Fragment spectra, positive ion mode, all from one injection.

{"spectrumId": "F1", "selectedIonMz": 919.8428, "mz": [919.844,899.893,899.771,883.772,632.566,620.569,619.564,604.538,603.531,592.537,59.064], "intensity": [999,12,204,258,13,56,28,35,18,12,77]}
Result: Best ion formula, uncertain: C57H111N2O6+. This ion alone may not settle the call. Retention time: 10.8 min.

{"spectrumId": "F2", "selectedIonMz": 985.8234, "mz": [942.839,925.826,657.578,645.589,641.552,633.581,631.565,629.547,627.530,621.580,605.549,603.533,601.523,593.548], "intensity": [999,52,59,72,80,206,313,247,60,62,120,310,67,53], "annotation": ["","C60H109O6+ (loss of C3HNa)","","","C42H73O4+","","","","C39H72NaO4+","","","","",""]}
Result: The ion is C63H110NaO6+. Likely class: Glycerolipids. This ion alone may not settle the call. Retention time: 10.8 min.

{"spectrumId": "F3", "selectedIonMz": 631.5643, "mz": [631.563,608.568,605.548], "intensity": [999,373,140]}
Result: Likely inorganic or metal-containing ion. Retention time: 10.8 min.

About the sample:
Species: Rattus norvegicus
Preparation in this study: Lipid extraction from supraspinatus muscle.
Sample metadata: setting: left shoulder; material: supraspinatus muscle; time: 30 days after surgery; health: rotator cuff tear
Dataset: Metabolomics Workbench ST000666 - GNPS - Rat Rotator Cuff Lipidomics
Keywords: Metabolomics Workbench, ST000666, MS analysis
